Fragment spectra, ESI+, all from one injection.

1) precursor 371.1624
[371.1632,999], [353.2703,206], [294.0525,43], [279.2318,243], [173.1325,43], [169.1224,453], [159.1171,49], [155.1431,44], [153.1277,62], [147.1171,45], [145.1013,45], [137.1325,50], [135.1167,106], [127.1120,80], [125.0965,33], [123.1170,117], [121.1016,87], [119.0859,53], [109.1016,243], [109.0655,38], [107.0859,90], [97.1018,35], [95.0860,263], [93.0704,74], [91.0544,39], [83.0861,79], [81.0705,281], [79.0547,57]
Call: Small ions: 173.1325 C13H17+, 169.1224 C10H17O2+, 159.1171 C12H15+, 155.1431 C10H19O+, 153.1277 C10H17O+, 147.1171 C11H15+, 145.1013 C11H13+, 137.1325 C10H17+, 135.1167 C10H15+, 127.1120 C8H15O+, 125.0965 C8H13O+, 123.1170 C9H15+, 121.1016 C9H13+, 119.0859 C9H11+, 109.1016 C8H13+, 109.0655 C7H9O+, 107.0859 C8H11+, 97.1018 C7H13+, 95.0860 C7H11+, 93.0704 C7H9+, 91.0544 C7H7+, 83.0861 C6H11+, 79.0547 C6H7+. Elutes at 618 s.

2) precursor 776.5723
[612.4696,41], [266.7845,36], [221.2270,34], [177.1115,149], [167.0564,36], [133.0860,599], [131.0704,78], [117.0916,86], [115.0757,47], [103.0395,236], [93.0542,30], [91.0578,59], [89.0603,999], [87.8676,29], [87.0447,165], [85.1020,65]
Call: Best ion formula, uncertain: C38H82NO14+. Class: Organooxygen compounds. (p = 0.50). Elutes at 630 s.
Chance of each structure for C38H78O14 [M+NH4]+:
- CCCCCCCCCCCCOCCOCCOCCOCCOCCOCCOCCOCCOCCOCCOCCOCCOCCO 0.42
- not listed 0.58
Fragment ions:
- m/z 85.1020 C6H13+
- m/z 87.0447 C4H7O2+
- m/z 89.0603 C4H9O2+
- m/z 103.0395 C4H7O3+
- m/z 115.0757 C6H11O2+
- m/z 117.0916 C6H13O2+
- m/z 131.0704 C6H11O3+
- m/z 133.0860 C6H13O3+
- m/z 612.4696 C31H66NO10+

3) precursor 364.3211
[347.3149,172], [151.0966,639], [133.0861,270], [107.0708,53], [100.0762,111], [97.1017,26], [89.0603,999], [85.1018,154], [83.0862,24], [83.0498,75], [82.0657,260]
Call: Small ions: 151.0966 C6H15O4+, 133.0861 C6H13O3+, 107.0708 C4H11O3+, 100.0762 C5H10NO+, 89.0603 C4H9O2+, 85.1018 C6H13+, 83.0498 C5H7O+, 82.0657 C5H8N+. Elutes at 679 s.

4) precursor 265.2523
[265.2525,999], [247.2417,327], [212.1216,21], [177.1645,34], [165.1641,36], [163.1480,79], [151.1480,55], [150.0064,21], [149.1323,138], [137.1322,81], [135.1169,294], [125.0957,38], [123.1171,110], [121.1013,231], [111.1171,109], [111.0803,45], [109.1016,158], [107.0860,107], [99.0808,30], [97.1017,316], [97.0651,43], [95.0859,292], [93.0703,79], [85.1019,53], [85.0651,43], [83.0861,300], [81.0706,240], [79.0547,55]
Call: Composition C18H33O+; not identified further. Class: Fatty Acyls. (p = 1.00). Elutes at 673 s.
Fragment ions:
- m/z 79.0547 C6H7+
- m/z 81.0706 C6H9+
- m/z 83.0861 C6H11+
- m/z 85.0651 C5H9O+
- m/z 85.1019 C6H13+
- m/z 93.0703 C7H9+
- m/z 95.0859 C7H11+
- m/z 97.0651 C6H9O+
- m/z 97.1017 C7H13+
- m/z 99.0808 C6H11O+
- m/z 107.0860 C8H11+
- m/z 109.1016 C8H13+
- m/z 111.0803 C7H11O+
- m/z 111.1171 C8H15+
- m/z 121.1013 C9H13+
- m/z 123.1171 C9H15+
- m/z 125.0957 C8H13O+
- m/z 135.1169 C10H15+
- m/z 137.1322 C10H17+
- m/z 149.1323 C11H17+
- m/z 151.1480 C11H19+
- m/z 163.1480 C12H19+
- m/z 165.1641 C12H21+
- m/z 177.1645 C13H21+
- m/z 247.2417 C18H31+
- m/z 265.2525 C18H33O+ (precursor)

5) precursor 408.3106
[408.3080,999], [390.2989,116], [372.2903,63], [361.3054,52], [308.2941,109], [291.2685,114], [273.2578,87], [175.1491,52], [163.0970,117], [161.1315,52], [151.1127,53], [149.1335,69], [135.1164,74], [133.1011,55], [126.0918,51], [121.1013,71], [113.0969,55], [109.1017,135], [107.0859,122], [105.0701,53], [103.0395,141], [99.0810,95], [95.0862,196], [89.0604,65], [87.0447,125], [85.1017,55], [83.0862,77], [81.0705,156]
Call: Losses from the precursor: 2 H2O to 372.2903. Small ions: 163.0970 C7H15O4+, 133.1011 C10H13+, 126.0918 C7H12NO+, 121.1013 C9H13+, 109.1017 C8H13+, 107.0859 C8H11+, 105.0701 C8H9+, 103.0395 C4H7O3+, 99.0810 C6H11O+, 87.0447 C4H7O2+, 85.1017 C6H13+, 81.0705 C6H9+. Elutes at 648 s.

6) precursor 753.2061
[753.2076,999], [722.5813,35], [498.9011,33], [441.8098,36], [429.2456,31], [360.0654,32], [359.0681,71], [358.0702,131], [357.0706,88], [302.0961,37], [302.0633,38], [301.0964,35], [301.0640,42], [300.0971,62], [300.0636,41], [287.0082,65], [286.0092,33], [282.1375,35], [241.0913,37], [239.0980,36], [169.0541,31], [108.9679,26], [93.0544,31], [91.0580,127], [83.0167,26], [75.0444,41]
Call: Small ions: 93.0544 C3H9O3+, 75.0444 C3H7O2+. Elutes at 705 s.

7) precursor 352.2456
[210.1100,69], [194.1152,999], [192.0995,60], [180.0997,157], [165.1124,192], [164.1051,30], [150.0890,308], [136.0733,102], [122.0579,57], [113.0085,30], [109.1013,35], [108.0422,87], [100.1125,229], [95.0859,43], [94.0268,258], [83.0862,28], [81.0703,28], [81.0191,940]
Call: Ion C18H35NNaO4+, likely [M+Na]+ of C18H35NO4; structure open. (p = 0.77). Elutes at 645 s.
Chance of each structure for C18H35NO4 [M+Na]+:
- CCCCCCCCC1OOC(CCCCCCCC(N)=O)O1 (in silico) 0.19
- not listed 0.81
Fragment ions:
- m/z 81.0191 CH5O4+
- m/z 94.0268 C3H5NNaO+
- m/z 95.0859 C7H11+
- m/z 100.1125 C6H14N+
- m/z 108.0422 C4H7NNaO+
- m/z 122.0579 C5H9NNaO+
- m/z 136.0733 C6H11NNaO+
- m/z 150.0890 C7H13NNaO+
- m/z 165.1124 C7H17O4+
- m/z 180.0997 C8H15NNaO2+
- m/z 192.0995 C9H15NNaO2+
- m/z 194.1152 C9H17NNaO2+
- m/z 210.1100 C9H17NNaO3+

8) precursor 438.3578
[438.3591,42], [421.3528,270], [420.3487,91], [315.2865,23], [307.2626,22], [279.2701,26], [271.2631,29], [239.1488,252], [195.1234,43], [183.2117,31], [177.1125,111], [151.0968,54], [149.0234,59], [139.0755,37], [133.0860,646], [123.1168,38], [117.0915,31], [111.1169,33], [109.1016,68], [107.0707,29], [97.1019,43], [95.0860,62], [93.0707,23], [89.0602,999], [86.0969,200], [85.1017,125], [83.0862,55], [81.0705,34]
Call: Best ion formula, uncertain: C26H48NO4+. (p = 0.67). Elutes at 666 s.
Fragment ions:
- m/z 83.0862 C6H11+
- m/z 85.1017 C6H13+
- m/z 95.0860 C7H11+
- m/z 97.1019 C7H13+
- m/z 109.1016 C8H13+
- m/z 149.0234 C8H5O3+
- m/z 151.0968 C6H15O4+
- m/z 420.3487 C26H46NO3+
- m/z 438.3591 C26H48NO4+ (precursor)

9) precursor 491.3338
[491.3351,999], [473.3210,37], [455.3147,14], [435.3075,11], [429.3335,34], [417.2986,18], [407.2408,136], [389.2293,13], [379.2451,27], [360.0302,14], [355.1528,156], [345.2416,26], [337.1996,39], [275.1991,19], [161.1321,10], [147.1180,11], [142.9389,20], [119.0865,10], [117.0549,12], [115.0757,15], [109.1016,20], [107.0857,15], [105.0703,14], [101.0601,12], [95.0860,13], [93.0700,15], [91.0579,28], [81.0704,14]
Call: Best ion formula, uncertain: C27H48NaO6+. (p = 0.60). Elutes at 629 s.
Fragment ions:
- m/z 81.0704 C6H9+
- m/z 93.0700 C7H9+
- m/z 95.0860 C7H11+
- m/z 101.0601 C5H9O2+
- m/z 105.0703 C8H9+
- m/z 107.0857 C8H11+
- m/z 109.1016 C8H13+
- m/z 115.0757 C6H11O2+
- m/z 117.0549 C5H9O3+
- m/z 119.0865 C9H11+
- m/z 147.1180 C11H15+
- m/z 161.1321 C12H17+
- m/z 275.1991 C16H28NaO2+
- m/z 337.1996 C17H30NaO5+
- m/z 345.2416 C20H34NaO3+
- m/z 379.2451 C20H36NaO5+
- m/z 407.2408 C21H36NaO6+
- m/z 417.2986 C24H42NaO4+
- m/z 429.3335 C26H46NaO3+
- m/z 491.3351 C27H48NaO6+ (precursor)

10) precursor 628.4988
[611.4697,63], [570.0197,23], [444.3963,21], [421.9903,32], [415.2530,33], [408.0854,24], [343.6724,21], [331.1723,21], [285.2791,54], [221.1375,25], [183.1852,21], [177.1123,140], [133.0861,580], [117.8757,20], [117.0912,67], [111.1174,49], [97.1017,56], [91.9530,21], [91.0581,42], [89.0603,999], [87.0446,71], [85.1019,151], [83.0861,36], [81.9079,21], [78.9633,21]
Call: Tentatively CCCCCCCCCCCCCCOCCOCCOCCOCCOCCOCCOCCOCCOCCO or a related isomer (C32H66O10, [M+NH4]+). Class: Organooxygen compounds. (p = 0.69). Elutes at 675 s.
Chance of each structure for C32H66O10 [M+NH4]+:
- CCCCCCCCCCCCCCOCCOCCOCCOCCOCCOCCOCCOCCOCCO 0.69
- not listed 0.31
Fragment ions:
- m/z 85.1019 C6H13+
- m/z 87.0446 C4H7O2+
- m/z 89.0603 C4H9O2+
- m/z 97.1017 C7H13+
- m/z 111.1174 C8H15+
- m/z 117.0912 C6H13O2+
- m/z 133.0861 C6H13O3+
- m/z 177.1123 C8H17O4+
- m/z 285.2791 C18H37O2+

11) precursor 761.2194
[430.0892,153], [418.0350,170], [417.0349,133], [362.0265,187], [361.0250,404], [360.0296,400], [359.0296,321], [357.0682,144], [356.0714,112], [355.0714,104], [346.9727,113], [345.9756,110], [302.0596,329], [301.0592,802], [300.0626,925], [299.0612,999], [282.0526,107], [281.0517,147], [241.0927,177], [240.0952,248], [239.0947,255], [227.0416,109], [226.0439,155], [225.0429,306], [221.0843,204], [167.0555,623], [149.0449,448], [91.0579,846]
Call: Small ions: 149.0449 C5H9O5+. Elutes at 715 s.

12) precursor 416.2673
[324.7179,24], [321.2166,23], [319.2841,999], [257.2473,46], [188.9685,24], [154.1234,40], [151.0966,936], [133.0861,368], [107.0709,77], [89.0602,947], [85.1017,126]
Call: Tentatively 2-[2-(2-dodecoxyethoxy)ethoxy]ethyl hydrogen sulfate, CCCCCCCCCCCCOCCOCCOCCOS(=O)(=O)O or a related isomer (C18H38O7S, [M+NH4]+). (p = 0.70). Elutes at 676 s.
Chance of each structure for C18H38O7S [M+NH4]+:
- 2-[2-(2-dodecoxyethoxy)ethoxy]ethyl hydrogen sulfate, CCCCCCCCCCCCOCCOCCOCCOS(=O)(=O)O 0.70
- not listed 0.30
Fragment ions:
- m/z 85.1017 C6H13+
- m/z 89.0602 C4H9O2+
- m/z 107.0709 C4H11O3+
- m/z 133.0861 C6H13O3+
- m/z 151.0966 C6H15O4+
- m/z 154.1234 C9H16NO+
- m/z 257.2473 C16H33O2+
- m/z 319.2841 C18H39O4+

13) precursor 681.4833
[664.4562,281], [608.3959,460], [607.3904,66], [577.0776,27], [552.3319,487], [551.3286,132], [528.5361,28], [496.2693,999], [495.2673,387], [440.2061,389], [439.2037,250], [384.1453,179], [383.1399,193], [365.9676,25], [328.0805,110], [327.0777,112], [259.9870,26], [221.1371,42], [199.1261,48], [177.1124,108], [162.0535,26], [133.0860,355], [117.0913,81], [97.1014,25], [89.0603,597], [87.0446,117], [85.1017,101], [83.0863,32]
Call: Composition C42H67NO4P+; not identified further. The selected precursor is its M+1 isotope peak. Elutes at 747 s.

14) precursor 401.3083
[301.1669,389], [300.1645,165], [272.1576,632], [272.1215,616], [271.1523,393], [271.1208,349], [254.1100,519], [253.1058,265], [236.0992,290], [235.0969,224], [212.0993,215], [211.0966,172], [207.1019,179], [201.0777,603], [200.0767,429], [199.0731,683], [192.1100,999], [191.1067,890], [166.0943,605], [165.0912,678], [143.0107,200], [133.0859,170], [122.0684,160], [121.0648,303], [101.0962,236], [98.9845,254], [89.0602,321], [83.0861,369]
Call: Composition C22H42NO5+; not identified further. The selected precursor is its M+1 isotope peak. Elutes at 625 s.

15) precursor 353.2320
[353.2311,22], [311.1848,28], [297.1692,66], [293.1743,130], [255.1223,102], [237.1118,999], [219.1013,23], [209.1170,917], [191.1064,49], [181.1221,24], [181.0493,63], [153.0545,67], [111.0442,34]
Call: Ion C20H33O5+, likely [M+H]+ of C20H32O5; structure open. (p = 0.83). Elutes at 629 s.
Fragment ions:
- m/z 153.0545 C8H9O3+
- m/z 181.0493 C9H9O4+
- m/z 191.1064 C12H15O2+
- m/z 209.1170 C12H17O3+
- m/z 237.1118 C13H17O4+
- m/z 255.1223 C13H19O5+
- m/z 293.1743 C17H25O4+
- m/z 353.2311 C20H33O5+ (precursor)

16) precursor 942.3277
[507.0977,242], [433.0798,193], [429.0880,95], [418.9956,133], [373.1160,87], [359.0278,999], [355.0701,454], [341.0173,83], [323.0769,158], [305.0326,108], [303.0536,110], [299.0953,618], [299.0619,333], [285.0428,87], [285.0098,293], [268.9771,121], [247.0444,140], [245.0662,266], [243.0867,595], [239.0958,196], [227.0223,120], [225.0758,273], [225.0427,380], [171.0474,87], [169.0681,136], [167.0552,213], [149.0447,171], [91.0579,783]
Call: Reads as siloxane background ion. (p = 0.95). Elutes at 761 s.

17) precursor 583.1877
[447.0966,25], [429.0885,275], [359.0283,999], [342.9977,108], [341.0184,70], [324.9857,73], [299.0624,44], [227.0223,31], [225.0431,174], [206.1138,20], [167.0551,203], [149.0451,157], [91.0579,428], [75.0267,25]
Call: Reads as siloxane background ion. (p = 0.95). Elutes at 668 s.

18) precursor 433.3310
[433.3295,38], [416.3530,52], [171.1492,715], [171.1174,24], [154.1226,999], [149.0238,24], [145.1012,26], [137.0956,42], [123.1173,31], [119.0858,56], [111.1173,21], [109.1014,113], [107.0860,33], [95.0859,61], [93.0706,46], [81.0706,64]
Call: Best ion formula, uncertain: C27H45O4+. This spectrum alone may not be enough to confirm it. Much of the strong signal is not assigned to this ion. Elutes at 659 s.

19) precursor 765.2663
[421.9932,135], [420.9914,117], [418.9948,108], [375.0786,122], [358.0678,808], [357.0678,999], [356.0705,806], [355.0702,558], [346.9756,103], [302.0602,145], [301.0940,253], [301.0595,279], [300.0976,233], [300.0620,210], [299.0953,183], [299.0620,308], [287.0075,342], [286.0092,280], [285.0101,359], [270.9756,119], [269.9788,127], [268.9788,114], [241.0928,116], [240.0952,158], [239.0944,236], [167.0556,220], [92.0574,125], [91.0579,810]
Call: No annotation. Elutes at 758 s.

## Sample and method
Source given for the study: environmental samples
Acquired on: Q Exactive
Sample metadata: extract: solid phase extraction (PPL), methanol elution; setting: reef; material: seawater dissolved organic matter; depth (m): 10; method: C18 reverse phase, Q Exactive
Study: DOM samples from Aruba 2019
Repository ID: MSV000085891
